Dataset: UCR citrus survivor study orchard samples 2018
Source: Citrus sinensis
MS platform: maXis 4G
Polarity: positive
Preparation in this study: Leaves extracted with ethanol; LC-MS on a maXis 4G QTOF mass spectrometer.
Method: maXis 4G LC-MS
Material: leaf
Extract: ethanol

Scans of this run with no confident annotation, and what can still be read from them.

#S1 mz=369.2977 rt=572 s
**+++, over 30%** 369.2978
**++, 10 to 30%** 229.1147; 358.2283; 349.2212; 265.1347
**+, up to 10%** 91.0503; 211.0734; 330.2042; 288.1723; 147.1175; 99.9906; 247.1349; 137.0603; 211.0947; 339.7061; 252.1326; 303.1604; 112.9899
Composition C20H42NaO4+; not identified further. Another ion of the same compound would help confirm this.

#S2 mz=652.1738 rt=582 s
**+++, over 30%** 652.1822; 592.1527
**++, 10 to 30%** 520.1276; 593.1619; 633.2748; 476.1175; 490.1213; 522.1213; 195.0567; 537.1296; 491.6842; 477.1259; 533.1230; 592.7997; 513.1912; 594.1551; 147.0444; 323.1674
Precursor loses C2H4O2 to 592.1527, C6H10O5 to 490.1213.

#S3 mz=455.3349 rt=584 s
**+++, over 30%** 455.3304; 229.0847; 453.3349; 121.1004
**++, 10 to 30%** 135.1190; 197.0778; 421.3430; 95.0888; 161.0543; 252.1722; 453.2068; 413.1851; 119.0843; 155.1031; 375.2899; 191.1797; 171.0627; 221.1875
No annotation.

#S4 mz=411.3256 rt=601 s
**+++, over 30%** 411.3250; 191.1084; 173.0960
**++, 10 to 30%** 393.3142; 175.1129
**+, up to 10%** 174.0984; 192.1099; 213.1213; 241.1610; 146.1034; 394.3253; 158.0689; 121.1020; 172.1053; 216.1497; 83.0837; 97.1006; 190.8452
Composition C28H43O2+; not identified further.

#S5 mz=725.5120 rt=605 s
**+++, over 30%** 599.5051 [C39H67O4+]
**++, 10 to 30%** 600.5001; 337.2729 [C21H37O3+]
**+, up to 10%** 93.0704 [C7H9+]; 463.2174; 723.4631; 277.1776; 601.4915; 161.1322 [C12H17+]; 307.0463; 81.0691 [C6H9+]; 445.2751; 613.4579 [C35H66O6P+]; 207.1802; 481.3270 [C24H50O7P+]; 311.0700; 235.0294; 569.3214 [C30H50O8P+]
C41H74O8P+; most likely C41H73O8P as [M+H]+. No structure assigned. Class: Glycerophospholipids.
Possible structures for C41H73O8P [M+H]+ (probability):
CCCCCC=CCC=CCCCCCCCC(=O)OCC(COP(=O)(O)OCC)OC(=O)CCCCCCCC=CCC=CCCCCC, p=18%
CCCCC=CCC=CCCCCCCCC(=O)OCC(COP(=O)(O)OCC)OC(=O)CCCCCCCC=CCC=CCCCCCC, p=9%
CCCC=CCC=CCCCCCCCC(=O)OCC(COP(=O)(O)OCC)OC(=O)CCCCCCCCCC=CCC=CCCCCC, p=6%
CCCCC=CCCCCCCCC(=O)OCC(COP(=O)(O)OCC)OC(=O)CCCCCCCCC=CCC=CCC=CCCCCC, p=6%
CCC=CCC=CCC=CCCCCCCCCCC(=O)OC(COC(=O)CCCCCCCC=CCCCCCC)COP(=O)(O)OCC, p=6%
something else, p=55%

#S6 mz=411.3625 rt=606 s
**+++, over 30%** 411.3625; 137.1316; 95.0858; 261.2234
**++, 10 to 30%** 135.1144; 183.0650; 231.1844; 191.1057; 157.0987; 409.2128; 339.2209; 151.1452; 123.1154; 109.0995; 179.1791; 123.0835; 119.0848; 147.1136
Best ion formula, uncertain: C29H47O+.

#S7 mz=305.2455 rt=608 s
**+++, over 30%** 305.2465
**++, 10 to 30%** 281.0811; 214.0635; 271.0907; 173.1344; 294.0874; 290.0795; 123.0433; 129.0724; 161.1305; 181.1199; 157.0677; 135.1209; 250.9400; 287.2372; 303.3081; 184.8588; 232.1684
Composition C18H34NaO2+; not identified further. Another ion of the same compound would help confirm this. Much of the strong signal is not assigned to this ion.

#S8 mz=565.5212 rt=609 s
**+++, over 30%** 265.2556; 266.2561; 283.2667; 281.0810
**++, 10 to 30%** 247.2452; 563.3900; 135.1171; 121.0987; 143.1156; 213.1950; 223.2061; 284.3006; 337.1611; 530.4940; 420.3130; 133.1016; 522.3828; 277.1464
Composition C36H69O4+; not identified further. This scan alone may not settle the call. Much of the strong signal is not assigned to this ion.

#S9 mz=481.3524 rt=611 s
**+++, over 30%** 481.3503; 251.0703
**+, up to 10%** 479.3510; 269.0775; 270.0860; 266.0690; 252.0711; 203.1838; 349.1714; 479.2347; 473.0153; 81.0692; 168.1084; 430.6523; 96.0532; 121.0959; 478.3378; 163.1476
Small ions: 163.1476 C12H19+, 81.0692 C6H9+.

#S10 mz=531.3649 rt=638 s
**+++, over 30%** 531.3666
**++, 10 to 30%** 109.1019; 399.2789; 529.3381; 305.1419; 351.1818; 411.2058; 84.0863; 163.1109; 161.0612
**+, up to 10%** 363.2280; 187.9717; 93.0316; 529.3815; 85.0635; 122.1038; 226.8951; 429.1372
Best ion formula, uncertain: C30H52NaO6+. This scan alone may not settle the call.

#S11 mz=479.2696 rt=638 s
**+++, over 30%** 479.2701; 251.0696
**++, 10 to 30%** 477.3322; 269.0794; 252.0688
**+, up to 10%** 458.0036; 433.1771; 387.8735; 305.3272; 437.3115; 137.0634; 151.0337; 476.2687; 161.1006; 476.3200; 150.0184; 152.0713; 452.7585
Small ions: 152.0713 C8H10NO2+.

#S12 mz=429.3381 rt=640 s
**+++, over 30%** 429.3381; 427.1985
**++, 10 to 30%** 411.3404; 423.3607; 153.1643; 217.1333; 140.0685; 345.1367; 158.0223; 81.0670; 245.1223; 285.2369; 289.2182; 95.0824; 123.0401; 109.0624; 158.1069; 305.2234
Best ion formula, uncertain: C28H45O3+. This scan alone may not settle the call. Much of the strong signal is not assigned to this ion.

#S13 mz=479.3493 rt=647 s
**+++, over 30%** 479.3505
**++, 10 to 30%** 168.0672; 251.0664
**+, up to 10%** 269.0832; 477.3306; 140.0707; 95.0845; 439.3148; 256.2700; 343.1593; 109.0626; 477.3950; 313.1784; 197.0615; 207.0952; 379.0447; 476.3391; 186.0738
Composition C30H48NaO3+; not identified further. Another ion of the same compound would help confirm this.

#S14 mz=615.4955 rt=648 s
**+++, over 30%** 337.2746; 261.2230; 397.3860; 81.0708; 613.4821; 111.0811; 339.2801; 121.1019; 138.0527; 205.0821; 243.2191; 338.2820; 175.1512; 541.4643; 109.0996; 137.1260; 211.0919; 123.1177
Best ion formula, uncertain: C39H67O5+. This scan alone may not settle the call.

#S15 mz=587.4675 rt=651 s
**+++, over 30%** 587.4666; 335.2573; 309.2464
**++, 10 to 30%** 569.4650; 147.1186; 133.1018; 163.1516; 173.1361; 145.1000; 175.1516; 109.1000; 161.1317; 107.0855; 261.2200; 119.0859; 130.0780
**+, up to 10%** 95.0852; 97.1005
Best ion formula, uncertain: C37H63O5+.

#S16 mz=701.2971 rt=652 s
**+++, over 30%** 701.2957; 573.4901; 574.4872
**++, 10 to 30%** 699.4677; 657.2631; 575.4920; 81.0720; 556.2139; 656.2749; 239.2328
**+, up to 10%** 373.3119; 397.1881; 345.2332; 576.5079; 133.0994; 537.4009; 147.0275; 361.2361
Precursor loses CH3NO to 656.2749.

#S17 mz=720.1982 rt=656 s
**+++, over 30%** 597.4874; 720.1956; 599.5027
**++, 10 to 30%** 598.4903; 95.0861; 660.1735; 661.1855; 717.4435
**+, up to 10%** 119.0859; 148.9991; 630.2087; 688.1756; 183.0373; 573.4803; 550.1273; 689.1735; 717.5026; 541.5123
Small ions: 119.0859 C9H11+, 95.0861 C7H11+.

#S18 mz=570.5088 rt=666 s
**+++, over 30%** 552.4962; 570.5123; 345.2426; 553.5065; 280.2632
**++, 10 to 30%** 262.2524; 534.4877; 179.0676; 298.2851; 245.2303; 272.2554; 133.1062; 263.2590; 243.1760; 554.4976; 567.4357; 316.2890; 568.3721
Composition C34H68NO5+; not identified further.

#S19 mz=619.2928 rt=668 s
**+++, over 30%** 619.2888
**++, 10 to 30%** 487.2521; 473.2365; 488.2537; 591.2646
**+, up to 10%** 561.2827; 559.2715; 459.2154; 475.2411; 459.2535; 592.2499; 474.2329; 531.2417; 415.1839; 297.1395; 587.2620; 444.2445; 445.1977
Precursor loses C2H4O2 to 559.2715, C5H8O4 to 487.2521, C6H10O4 to 473.2365.

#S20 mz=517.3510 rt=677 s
**+++, over 30%** 517.3513 [precursor]; 259.1904 [C14H27O4+]; 497.4244; 313.2742 [C19H37O3+]
**++, 10 to 30%** 498.4264; 239.2386; 260.1951; 314.2805
**+, up to 10%** 259.0946 [C13H16NaO4+]; 99.1159 [C7H15+]; 149.1341; 515.2473; 83.0874; 123.1164 [C9H15+]; 515.3650; 107.0849 [C8H11+]; 85.1008 [C6H13+]; 121.1028
Best ion formula, uncertain: C29H50NaO6+.

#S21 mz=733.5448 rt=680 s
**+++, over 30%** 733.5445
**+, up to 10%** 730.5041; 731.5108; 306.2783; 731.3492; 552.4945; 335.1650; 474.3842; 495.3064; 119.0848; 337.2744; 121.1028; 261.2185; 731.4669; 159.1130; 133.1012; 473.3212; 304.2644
Small ions: 159.1130 C7H15N2O2+, 133.1012 C10H13+, 119.0848 C9H11+.

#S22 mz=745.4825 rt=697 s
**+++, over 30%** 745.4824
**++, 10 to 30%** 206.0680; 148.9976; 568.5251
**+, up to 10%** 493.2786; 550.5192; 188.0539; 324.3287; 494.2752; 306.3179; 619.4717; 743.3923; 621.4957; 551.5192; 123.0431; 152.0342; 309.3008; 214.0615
Unassigned.

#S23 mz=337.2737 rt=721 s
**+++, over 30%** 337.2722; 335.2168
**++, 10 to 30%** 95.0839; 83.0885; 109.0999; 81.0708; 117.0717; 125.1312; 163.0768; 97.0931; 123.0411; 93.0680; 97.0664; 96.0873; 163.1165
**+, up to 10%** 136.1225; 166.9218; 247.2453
Best ion formula, uncertain: C21H37O3+.

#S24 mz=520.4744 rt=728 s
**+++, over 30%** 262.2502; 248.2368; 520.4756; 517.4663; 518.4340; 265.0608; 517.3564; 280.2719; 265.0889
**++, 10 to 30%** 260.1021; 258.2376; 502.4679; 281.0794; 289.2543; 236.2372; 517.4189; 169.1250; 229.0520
Unknown.

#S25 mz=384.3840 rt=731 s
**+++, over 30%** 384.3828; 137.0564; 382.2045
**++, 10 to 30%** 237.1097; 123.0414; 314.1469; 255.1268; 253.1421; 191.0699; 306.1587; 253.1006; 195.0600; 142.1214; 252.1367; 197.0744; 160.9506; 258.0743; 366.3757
Best ion formula, uncertain: C24H50NO2+. Much of the strong signal is not assigned to this ion.
